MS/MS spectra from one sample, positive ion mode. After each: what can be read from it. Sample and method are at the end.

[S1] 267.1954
large, >10%: 57.0705 [C4H9+] 98.9843 137.0607 [C8H9O2+] 142.9984 155.0706 [C8H11O3+] 184.0247 193.1220 [C12H17O2+] 211.1332 [C12H19O3+] 226.0353
small, <10%: 73.0286 [C3H5O2+] 78.0414 87.0442 111.0444 [C6H7O2+] 137.0963 [C9H13O+] 212.1369 213.9545 226.0987 267.1961 [C16H27O3+ precursor]
Identity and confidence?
Likely formula C16H26O3 ([M+H]+, ion C16H27O3+). (p = 0.82). It comes off at 6.1 min.

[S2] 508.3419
large, >10%: 89.0599 244.1689 [C16H22NO+] 337.2031 [C22H27NO2+•] 379.2478 392.2589 [C26H34NO2+] 406.2730 [C27H36NO2+] 421.2971 [C28H39NO2+•] 422.3034 508.3436 [C32H46NO4+ precursor]
small, <10%: 56.0208 57.0704 [C4H9+] 249.8461 254.1783
Identity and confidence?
Likely formula C32H45NO4 ([M+H]+, ion C32H46NO4+). (p = 0.73). It comes off at 6.1 min.

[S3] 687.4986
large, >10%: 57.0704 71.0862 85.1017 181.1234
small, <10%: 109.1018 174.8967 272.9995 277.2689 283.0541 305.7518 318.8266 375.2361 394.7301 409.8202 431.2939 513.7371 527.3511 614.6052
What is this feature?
Fragments with one fitting formula: 85.1017 C6H13+, 71.0862 C5H11+, 57.0704 C4H9+. Ranked ion formulas (unconfirmed): C45H67O5+ (score 0.42, explains 58%); C38H72O8P+ (score 0.36, explains 62%); C37H71N2O7S+ (score 0.21, explains 65%). It comes off at 6.3 min.

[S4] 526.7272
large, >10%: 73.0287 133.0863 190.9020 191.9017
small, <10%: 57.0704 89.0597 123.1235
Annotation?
Fragments with one fitting formula: 133.0863 C6H13O3+, 89.0597 C4H9O2+, 73.0287 C3H5O2+, 57.0704 C4H9+. It comes off at 6.2 min.

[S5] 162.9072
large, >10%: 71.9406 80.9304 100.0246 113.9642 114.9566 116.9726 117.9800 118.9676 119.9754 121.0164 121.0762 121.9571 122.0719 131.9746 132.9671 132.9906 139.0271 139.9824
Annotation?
Likely inorganic or metal-containing ion. (p = 0.80). It comes off at 8.3 min.

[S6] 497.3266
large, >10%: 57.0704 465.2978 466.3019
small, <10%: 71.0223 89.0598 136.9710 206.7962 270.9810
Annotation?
Fragments with one fitting formula: 89.0598 C4H9O2+, 57.0704 C4H9+. It comes off at 6.1 min.

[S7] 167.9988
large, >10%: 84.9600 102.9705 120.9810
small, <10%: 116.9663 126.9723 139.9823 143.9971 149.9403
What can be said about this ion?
Likely inorganic or metal-containing ion. (p = 0.80). It comes off at 8.9 min.

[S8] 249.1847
large, >10%: 57.0704 [C4H9+] 81.0703 [C6H9+] 123.1176 [C9H15+] 124.0871 137.0967 [C9H13O+] 147.1176 [C11H15+] 162.0430 165.1280 [C11H17O+] 175.1124 [C12H15O+] 193.1219 [C12H17O2+] 203.1800 [C15H23+] 207.1246 231.1755 [C16H23O+] 249.1848 [C16H25O2+ precursor]
small, <10%: 135.1177 [C10H15+] 148.0878 151.1125 [C10H15O+] 219.1754 [C15H23O+]
What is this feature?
Likely formula C16H24O2 ([M+H]+, ion C16H25O2+). (p = 0.84). It comes off at 6.1 min.

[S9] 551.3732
large, >10%: 233.1538 [C15H21O2+] 257.1174 [C16H17O3+] 313.1793 [C20H25O3+] 463.2848 [C30H39O4+] 464.2879 519.3474 [C34H47O4+]
small, <10%: 57.0704 [C4H9+] 234.1571 289.1437 [C17H21O4+] 407.2231 [C26H31O4+] 495.3111 [C31H43O5+] 520.3502
Annotation?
Likely formula C35H50O5 ([M+H]+, ion C35H51O5+). (p = 0.70). It comes off at 6.0 min.

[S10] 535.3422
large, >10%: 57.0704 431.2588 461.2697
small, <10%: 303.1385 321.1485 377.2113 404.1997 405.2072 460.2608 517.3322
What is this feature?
Ranked ion formulas (unconfirmed): C34H47O5+ (score 0.83, explains 88%). Assuming C34H47O5+: peaks explained: 517.3322 C34H45O4+, 461.2697 C30H37O4+, 431.2588 C29H35O3+, 405.2072 C26H29O4+, 377.2113 C25H29O3+, 321.1485 C21H21O3+, 303.1385 C21H19O2+, 57.0704 C4H9+. It comes off at 6.0 min.

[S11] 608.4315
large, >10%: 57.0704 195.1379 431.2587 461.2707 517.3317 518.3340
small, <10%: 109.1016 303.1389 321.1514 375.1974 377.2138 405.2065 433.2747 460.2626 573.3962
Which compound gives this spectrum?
Fragments with one fitting formula: 109.1016 C8H13+, 57.0704 C4H9+. It comes off at 6.0 min.

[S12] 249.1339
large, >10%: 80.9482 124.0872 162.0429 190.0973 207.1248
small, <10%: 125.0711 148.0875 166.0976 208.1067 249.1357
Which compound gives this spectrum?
Fragments with one fitting formula: 166.0976 C8H12N3O+. Ranked ion formulas (unconfirmed): C12H17N4O2+ (score 0.21, explains 78%). It comes off at 7.1 min.

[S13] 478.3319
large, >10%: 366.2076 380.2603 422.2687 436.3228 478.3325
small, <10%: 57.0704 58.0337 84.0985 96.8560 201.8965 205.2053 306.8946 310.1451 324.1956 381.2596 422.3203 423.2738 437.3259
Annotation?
Losses from the precursor: C2H2O to 436.3228, C4H8 to 422.2687. Ranked ion formulas (unconfirmed): C31H44NO3+ (score 0.85, explains 74%). Top candidate: [M+H]+ of C31H43NO3. Assuming C31H44NO3+: fragment formulas: 436.3228 C29H42NO2+, 422.2687 C27H36NO3+, 381.2596 C29H33+, 380.2603 C25H34NO2+, 366.2076 C23H28NO3+, 324.1956 C21H26NO2+, 310.1451 C19H20NO3+, 57.0704 C4H9+. It comes off at 6.2 min.

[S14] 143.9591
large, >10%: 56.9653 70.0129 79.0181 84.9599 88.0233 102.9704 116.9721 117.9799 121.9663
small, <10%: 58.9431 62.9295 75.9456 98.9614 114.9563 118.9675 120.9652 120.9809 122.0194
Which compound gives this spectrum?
Likely inorganic or metal-containing ion. (p = 0.80). It comes off at 8.3 min.

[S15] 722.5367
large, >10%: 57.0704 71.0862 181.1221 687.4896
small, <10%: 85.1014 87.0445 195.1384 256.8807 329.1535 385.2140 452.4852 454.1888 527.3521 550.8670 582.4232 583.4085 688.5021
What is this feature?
Fragments with one fitting formula: 85.1014 C6H13+, 71.0862 C5H11+, 57.0704 C4H9+. It comes off at 6.3 min.

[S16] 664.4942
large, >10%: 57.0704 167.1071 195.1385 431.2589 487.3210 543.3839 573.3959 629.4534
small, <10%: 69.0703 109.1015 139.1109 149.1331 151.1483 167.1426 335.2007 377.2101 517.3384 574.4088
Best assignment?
Likely formula C42H62O5 ([M+NH4]+, ion C42H66NO5+). It comes off at 6.3 min.

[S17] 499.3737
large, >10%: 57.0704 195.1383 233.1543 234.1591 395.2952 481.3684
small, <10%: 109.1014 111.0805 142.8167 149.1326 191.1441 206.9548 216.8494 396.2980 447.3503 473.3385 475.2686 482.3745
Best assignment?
Fragments with one fitting formula: 149.1326 C11H17+, 109.1014 C8H13+, 57.0704 C4H9+. It comes off at 6.0 min.

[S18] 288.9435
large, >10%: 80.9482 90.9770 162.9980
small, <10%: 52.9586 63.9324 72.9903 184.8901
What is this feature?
Likely inorganic or metal-containing ion. (p = 0.80). It comes off at 7.9 min.

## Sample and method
Source given for the study: environmental samples
Mass spectrometer: Q Exactive
Preparation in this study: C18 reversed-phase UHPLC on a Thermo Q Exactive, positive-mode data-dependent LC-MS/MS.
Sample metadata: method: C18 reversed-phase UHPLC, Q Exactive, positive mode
Study: EMP 500 Metabolomics
Keywords: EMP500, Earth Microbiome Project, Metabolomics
